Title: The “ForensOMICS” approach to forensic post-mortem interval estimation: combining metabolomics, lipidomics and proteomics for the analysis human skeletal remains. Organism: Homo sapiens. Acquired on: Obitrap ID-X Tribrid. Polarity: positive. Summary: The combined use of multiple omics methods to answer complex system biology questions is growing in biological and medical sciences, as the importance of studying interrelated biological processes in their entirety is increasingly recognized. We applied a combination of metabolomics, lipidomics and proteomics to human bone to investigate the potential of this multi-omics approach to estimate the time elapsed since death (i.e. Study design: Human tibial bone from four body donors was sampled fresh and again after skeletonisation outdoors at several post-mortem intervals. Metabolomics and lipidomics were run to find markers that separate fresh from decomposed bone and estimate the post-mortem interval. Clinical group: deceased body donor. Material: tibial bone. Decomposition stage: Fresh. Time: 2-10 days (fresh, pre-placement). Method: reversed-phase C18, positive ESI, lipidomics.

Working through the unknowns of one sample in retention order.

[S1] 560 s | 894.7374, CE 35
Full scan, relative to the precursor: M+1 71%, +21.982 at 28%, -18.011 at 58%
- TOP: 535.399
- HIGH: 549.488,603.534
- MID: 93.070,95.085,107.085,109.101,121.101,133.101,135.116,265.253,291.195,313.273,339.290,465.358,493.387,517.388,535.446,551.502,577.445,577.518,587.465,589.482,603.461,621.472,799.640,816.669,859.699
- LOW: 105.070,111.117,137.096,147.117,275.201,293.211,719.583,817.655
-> Small ions: 135.116 C10H15+, 121.101 C9H13+, 109.101 C8H13+, 107.085 C8H11+, 95.085 C7H11+, 93.070 C7H9+.

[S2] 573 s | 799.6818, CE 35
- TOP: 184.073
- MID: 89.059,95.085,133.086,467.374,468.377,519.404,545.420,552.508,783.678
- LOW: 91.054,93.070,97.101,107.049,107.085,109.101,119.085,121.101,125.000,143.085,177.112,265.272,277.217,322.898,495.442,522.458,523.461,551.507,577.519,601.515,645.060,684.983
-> Small ions: 95.085 C7H11+, 89.059 C4H9O2+. The spectrum may be mixed.

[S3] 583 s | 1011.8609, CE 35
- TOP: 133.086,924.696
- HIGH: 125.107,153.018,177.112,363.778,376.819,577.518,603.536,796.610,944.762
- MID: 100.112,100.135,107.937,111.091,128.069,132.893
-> Small ions: 125.107 C7H13N2+, 111.091 C6H11N2+, 100.112 C6H14N+.

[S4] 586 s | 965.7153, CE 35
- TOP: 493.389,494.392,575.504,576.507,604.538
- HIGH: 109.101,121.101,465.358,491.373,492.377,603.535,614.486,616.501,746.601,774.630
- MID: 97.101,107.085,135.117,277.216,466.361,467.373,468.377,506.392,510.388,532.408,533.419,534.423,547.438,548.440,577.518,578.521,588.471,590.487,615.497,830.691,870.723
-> Small ions: 135.117 C10H15+, 121.101 C9H13+, 109.101 C8H13+, 107.085 C8H11+, 97.101 C7H13+. The spectrum may be mixed.

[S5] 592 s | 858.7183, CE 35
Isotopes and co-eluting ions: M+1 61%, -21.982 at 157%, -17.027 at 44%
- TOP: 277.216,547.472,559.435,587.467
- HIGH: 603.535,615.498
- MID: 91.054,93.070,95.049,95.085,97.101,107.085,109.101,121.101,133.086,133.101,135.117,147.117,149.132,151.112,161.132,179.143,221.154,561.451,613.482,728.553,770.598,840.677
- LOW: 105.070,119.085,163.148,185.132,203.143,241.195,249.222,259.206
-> Best ion formula, uncertain: C51H97NNaO7+. This ion alone may not settle the call.

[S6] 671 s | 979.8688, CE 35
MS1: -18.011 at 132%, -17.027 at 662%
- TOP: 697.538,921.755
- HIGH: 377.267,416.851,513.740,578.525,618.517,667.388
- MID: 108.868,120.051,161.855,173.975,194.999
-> Best ion formula, uncertain: C59H115N2O8+. This ion alone may not settle the call.

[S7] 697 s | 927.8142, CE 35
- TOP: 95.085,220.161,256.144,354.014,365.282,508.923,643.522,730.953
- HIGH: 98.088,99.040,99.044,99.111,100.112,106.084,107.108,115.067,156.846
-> Best ion formula, uncertain: C58H107N2O6+. This ion alone may not settle the call.

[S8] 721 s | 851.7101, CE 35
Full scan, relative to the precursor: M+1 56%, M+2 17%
- TOP: 851.709 [C53H96NaO6+ (precursor)]
- LOW: 95.085 [C7H11+],109.101 [C8H13+],121.101 [C9H13+],135.117 [C10H15+],547.471,549.488 [C35H65O4+],569.454,571.469,573.487,575.503 [C37H67O4+],595.470 [C37H64NaO4+],597.485,601.518
-> Likely formula C53H96O6 ([M+Na]+, ion C53H96NaO6+). Class: Glycerolipids. (p = 0.84)

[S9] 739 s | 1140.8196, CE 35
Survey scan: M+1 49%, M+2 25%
- TOP: 1140.818 [C56H118NO21+ (precursor)]
- HIGH: 133.086,177.112 [C8H17O4+]
- MID: 117.091 [C6H13O2+],135.999,175.096 [C8H15O4+],186.192,221.137 [C10H21O5+],226.752,313.310 [C20H41O2+],353.219 [C19H31NO5+•],631.726,812.878,879.138,963.001,1123.789 [C56H115O21+ (NH3 lost)]
- LOW: 109.843,111.911,114.142
-> Likely formula C56H114O21 ([M+NH4]+, ion C56H118NO21+). (p = 0.73).
Ranked candidates for C56H114O21 [M+NH4]+: 50% Polyethylene glycol cetyl ether, CCCCCCCCCCCCCCCCOCCOCCOCCOCCOCCOCCOCCOCCOCCOCCOCCOCCOCCOCCOCCOCCOCCOCCOCCOCCO; 3% CC(C)CCCCCCCCCCCCCOCCOCCOCCOCCOCCOCCOCCOCCOCCOCCOCCOCCOCCOCCOCCOCCOCCOCCOCCOCCO; 47% other

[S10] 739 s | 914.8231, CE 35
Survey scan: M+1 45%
- TOP: 615.498 [C39H67O5+]
- HIGH: 277.216 [C18H29O2+],603.534 [C39H71O4+]
- MID: 93.069 [C7H9+],95.085 [C7H11+],107.085 [C8H11+],109.101 [C8H13+],151.111 [C10H15O+],179.143 [C12H19O+],275.200 [C18H27O2+],597.487,599.503 [C39H67O4+],601.518 [C39H69O4+],605.550 [C39H73O4+],613.482,617.513 [C39H69O5+],879.742,896.738,897.752
- LOW: 105.069,121.101 [C9H13+],133.101,135.116 [C10H15+],147.116 [C11H15+],149.132,161.132 [C12H17+],259.205,261.221,265.252,331.228,339.290 [C21H39O3+],575.503,577.518,587.467,784.613,798.629
-> Best ion formula, uncertain: C58H108NO6+.

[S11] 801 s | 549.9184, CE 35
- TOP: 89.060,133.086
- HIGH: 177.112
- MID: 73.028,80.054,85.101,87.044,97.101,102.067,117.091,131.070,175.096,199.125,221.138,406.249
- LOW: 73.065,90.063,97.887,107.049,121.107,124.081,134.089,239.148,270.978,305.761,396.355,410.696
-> Small ions: 131.070 C6H11O3+, 117.091 C6H13O2+, 97.101 C7H13+, 89.060 C4H9O2+, 87.044 C4H7O2+, 85.101 C6H13+, 73.028 C3H5O2+. The spectrum may be mixed.

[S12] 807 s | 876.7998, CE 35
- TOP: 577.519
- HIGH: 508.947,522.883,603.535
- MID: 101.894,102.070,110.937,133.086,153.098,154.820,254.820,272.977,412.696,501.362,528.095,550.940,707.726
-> Best ion formula, uncertain: C55H106NO6+. The spectrum may be mixed.

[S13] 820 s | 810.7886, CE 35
- TOP: 537.524 [C35H69O3+]
- MID: 97.095,120.952,121.953,131.894,149.007,163.171,184.143,185.778,216.923,338.099,341.728,455.910,537.484,551.502,565.557 [C37H73O3+],684.907
-> Likely formula C51H100O5 ([M+NH4]+, ion C51H104NO5+). Class: Glycerolipids. (p = 0.80)

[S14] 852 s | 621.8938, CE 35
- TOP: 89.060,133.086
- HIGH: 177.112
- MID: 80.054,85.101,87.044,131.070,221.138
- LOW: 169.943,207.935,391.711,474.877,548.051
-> Small ions: 131.070 C6H11O3+, 89.060 C4H9O2+, 87.044 C4H7O2+, 85.101 C6H13+. The spectrum may be mixed.

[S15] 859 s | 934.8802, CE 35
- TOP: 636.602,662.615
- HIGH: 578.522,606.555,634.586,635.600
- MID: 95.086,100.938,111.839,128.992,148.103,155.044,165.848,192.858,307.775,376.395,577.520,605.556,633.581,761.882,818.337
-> Likely formula C59H112O6 ([M+NH4]+, ion C59H116NO6+).

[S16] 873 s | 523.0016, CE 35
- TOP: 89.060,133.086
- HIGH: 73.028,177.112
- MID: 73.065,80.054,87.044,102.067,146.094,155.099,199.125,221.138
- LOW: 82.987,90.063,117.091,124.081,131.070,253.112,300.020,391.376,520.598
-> Small ions: 89.060 C4H9O2+, 87.044 C4H7O2+, 73.065 C4H9O+, 73.028 C3H5O2+.
